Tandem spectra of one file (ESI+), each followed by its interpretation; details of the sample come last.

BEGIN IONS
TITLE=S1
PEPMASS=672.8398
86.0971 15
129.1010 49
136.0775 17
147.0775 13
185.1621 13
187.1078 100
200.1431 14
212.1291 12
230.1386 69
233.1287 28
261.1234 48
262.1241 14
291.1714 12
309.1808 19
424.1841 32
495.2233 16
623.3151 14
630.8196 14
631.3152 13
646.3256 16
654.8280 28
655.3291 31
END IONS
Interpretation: Small ions: 86.0971 C5H12N+. Elutes at 223 s.

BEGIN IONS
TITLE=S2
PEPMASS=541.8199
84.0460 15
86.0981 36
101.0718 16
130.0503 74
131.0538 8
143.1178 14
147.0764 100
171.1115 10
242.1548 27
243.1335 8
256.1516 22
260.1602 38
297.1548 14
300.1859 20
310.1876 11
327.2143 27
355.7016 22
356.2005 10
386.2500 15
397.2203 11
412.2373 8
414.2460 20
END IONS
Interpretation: Small ions: 147.0764 C5H11N2O3+, 130.0503 C5H8NO3+, 101.0718 C4H9N2O+. Elutes at 219 s.

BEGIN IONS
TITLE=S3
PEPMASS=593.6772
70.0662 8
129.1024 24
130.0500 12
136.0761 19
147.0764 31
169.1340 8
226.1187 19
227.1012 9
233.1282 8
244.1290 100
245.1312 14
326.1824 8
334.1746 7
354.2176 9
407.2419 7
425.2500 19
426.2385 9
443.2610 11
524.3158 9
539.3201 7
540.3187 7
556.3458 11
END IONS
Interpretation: Small ions: 147.0764 C5H11N2O3+, 136.0761 C8H10NO+, 130.0500 C5H8NO3+. Elutes at 219 s.

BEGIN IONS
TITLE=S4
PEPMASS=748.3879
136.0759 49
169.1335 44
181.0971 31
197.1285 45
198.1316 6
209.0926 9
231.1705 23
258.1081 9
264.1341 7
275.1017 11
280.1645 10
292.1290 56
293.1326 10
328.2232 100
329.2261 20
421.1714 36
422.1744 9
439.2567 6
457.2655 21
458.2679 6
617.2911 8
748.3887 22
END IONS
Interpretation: [M+H]+ of C35H53N7O11; a weak lead is CC(C)CC(NC(=O)C(NC(=O)C1CCCN1C(=O)C(CCC(=O)O)NC(=O)C(CCC(N)=O)NC(=O)C(N)Cc1ccc(O)cc1)C(C)C)C(=O)O or something close to it. Likely class: Carboxylic acids and derivatives. Elutes at 225 s.
Annotated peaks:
136.0759: C8H10NO+
169.1335: C9H17N2O+
181.0971: C9H13N2O2+
197.1285: C10H17N2O2+
209.0926: C10H13N2O3+
231.1705: C11H23N2O3+
328.2232: C16H30N3O4+
748.3887: precursor
Possible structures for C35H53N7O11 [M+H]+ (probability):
CC(C)CC(NC(=O)C(NC(=O)C1CCCN1C(=O)C(CCC(=O)O)NC(=O)C(CCC(N)=O)NC(=O)C(N)Cc1ccc(O)cc1)C(C)C)C(=O)O 37%
not listed 63%

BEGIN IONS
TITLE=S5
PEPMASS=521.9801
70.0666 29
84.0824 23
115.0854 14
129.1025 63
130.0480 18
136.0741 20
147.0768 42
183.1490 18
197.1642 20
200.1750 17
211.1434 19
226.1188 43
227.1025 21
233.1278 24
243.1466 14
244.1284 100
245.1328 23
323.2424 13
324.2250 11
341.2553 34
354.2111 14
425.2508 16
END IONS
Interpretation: Small ions: 147.0768 C5H11N2O3+. Elutes at 218 s.

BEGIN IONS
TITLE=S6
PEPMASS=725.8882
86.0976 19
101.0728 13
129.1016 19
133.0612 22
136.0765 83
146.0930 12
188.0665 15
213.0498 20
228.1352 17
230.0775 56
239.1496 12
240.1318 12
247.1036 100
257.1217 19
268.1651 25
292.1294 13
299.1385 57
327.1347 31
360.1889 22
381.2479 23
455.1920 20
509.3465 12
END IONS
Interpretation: Small ions: 146.0930 C5H12N3O2+, 136.0765 C8H10NO+. Elutes at 216 s.

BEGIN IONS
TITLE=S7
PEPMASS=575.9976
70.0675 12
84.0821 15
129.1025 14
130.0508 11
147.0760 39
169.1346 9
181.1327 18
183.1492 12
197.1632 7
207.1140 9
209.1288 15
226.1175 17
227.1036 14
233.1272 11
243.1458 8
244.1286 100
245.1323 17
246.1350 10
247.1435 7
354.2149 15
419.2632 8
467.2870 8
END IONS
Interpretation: Small ions: 169.1346 C9H17N2O+, 130.0508 C5H8NO3+. Elutes at 216 s.

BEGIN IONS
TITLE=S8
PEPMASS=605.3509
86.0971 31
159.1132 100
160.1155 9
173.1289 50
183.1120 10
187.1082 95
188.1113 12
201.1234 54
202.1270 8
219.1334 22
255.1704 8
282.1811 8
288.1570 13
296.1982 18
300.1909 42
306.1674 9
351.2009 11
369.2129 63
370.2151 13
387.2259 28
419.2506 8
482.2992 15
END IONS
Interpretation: [M+H]+ of C26H48N6O10; a weak lead is CC(C)CC(NC(=O)C(CO)NC(=O)C(CC(C)C)NC(=O)C(NC(=O)C(N)CO)C(C)C)C(=O)NC(CO)C(=O)O or something close to it. Elutes at 226 s.
Annotated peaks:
86.0971: C5H12N+
159.1132: C7H15N2O2+
173.1289: C8H17N2O2+
187.1082: C8H15N2O3+
201.1234: C9H17N2O3+
255.1704: C13H23N2O3+
288.1570: C12H22N3O5+
296.1982: C15H26N3O3+
300.1909: C12H24N6O3+•
306.1674: C12H24N3O6+
351.2009: C12H27N6O6+
387.2259: C17H31N4O6+
419.2506: C18H35N4O7+
Possible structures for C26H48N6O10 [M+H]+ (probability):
CC(C)CC(NC(=O)C(CO)NC(=O)C(CC(C)C)NC(=O)C(NC(=O)C(N)CO)C(C)C)C(=O)NC(CO)C(=O)O 18%
not listed 82%

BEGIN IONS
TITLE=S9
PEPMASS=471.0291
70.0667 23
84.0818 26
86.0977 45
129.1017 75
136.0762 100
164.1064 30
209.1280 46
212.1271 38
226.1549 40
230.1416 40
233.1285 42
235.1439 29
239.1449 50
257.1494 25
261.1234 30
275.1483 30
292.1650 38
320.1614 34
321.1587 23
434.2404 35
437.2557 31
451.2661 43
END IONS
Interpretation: Small ions: 136.0762 C8H10NO+, 84.0818 C5H10N+. Elutes at 232 s.

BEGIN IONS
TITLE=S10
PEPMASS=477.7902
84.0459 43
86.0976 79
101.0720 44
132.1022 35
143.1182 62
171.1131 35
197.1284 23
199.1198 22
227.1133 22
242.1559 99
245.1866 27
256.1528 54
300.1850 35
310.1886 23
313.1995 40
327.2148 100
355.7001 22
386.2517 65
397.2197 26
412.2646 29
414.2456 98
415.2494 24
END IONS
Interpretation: Small ions: 132.1022 C6H14NO2+, 101.0720 C4H9N2O+. Elutes at 224 s.

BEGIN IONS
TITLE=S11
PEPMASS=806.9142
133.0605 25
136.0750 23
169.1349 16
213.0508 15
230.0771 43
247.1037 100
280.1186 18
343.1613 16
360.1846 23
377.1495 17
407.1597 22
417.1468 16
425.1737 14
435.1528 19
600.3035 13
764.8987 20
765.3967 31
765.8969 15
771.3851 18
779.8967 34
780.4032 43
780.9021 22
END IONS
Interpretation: Small ions: 169.1349 C9H17N2O+. Elutes at 214 s.

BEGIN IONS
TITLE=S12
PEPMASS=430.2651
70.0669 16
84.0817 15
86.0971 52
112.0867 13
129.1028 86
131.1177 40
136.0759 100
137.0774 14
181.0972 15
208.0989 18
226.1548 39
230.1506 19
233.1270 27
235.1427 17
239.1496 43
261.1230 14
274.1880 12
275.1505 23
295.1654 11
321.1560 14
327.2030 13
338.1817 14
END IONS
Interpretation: Small ions: 129.1028 C6H13N2O+, 112.0867 C5H10N3+, 86.0971 C5H12N+, 84.0817 C5H10N+. Elutes at 234 s.

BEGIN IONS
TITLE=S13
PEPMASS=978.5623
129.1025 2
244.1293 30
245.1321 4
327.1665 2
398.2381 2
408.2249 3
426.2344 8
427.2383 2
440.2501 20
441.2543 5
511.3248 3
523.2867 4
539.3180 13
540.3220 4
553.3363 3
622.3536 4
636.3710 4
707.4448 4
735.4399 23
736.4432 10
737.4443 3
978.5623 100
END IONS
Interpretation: Best ion formula, uncertain: C45H76N11O13+. Elutes at 225 s.
Annotated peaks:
129.1025: C6H13N2O+
244.1293: C10H18N3O4+
978.5623: precursor

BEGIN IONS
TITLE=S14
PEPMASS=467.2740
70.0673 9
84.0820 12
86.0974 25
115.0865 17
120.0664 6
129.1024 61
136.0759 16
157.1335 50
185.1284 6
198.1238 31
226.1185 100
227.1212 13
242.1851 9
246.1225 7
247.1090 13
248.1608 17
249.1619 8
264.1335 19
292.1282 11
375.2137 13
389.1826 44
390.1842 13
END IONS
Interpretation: Small ions: 120.0664 C4H10NO3+, 115.0865 C5H11N2O+, 86.0974 C5H12N+. Elutes at 217 s.

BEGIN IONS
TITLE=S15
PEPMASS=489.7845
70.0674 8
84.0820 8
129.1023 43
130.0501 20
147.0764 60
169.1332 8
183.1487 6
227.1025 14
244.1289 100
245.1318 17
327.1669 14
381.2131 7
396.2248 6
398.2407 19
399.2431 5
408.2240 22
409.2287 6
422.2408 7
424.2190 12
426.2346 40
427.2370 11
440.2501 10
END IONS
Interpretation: Small ions: 147.0764 C5H11N2O3+, 130.0501 C5H8NO3+. Elutes at 224 s.

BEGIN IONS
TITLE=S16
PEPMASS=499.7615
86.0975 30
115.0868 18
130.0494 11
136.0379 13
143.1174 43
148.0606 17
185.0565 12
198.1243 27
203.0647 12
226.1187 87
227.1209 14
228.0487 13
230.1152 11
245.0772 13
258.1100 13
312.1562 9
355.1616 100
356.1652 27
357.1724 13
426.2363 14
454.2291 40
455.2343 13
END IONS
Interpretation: Small ions: 115.0868 C5H11N2O+, 86.0975 C5H12N+. Elutes at 229 s.

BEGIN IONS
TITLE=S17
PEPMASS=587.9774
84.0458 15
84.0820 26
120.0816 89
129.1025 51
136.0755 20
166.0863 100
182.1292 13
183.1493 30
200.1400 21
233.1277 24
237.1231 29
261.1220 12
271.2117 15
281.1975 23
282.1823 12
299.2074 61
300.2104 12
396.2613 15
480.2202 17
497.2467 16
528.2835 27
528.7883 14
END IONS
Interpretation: Small ions: 120.0816 C8H10N+. Elutes at 235 s.

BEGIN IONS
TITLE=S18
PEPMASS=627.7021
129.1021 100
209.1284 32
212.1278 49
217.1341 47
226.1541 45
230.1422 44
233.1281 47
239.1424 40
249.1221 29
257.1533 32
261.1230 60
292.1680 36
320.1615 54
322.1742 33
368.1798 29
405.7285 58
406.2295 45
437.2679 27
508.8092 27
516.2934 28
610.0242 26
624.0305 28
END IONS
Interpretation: Not annotated. Elutes at 234 s.

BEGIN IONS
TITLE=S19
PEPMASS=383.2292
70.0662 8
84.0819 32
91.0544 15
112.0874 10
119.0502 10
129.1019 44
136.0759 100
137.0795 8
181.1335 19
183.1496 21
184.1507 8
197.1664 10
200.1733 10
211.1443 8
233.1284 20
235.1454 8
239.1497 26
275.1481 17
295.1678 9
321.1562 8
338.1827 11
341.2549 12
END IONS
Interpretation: Small ions: 112.0874 C5H10N3+, 91.0544 C7H7+. Elutes at 235 s.

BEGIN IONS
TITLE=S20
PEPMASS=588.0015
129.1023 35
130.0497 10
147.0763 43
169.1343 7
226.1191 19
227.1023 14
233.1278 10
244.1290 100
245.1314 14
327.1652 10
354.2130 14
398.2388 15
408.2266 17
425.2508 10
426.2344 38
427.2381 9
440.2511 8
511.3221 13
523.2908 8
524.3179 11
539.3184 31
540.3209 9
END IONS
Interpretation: Small ions: 169.1343 C9H17N2O+, 147.0763 C5H11N2O3+, 130.0497 C5H8NO3+. Elutes at 231 s.

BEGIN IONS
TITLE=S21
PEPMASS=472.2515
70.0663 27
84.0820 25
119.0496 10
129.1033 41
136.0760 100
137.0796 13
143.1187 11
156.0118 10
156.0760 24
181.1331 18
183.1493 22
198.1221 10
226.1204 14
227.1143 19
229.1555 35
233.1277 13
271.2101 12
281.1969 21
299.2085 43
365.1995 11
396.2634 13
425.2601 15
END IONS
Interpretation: Small ions: 143.1187 C7H15N2O+, 136.0760 C8H10NO+, 129.1033 C6H13N2O+. Elutes at 216 s.

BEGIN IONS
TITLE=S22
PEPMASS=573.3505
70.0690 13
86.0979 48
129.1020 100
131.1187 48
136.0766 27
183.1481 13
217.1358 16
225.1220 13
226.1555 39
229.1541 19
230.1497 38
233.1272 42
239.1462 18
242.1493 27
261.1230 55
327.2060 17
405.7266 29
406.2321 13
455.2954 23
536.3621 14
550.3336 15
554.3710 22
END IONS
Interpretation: Small ions: 136.0766 C8H10NO+, 131.1187 C6H15N2O+. Elutes at 234 s.

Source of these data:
Sample origin: Bos taurus (cow) with fermenting bacteria
Instrument: maXis
Method: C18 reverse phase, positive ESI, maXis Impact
Brand: Kroger
Material: yogurt
Extract: ethanol-water (19:1)
Title: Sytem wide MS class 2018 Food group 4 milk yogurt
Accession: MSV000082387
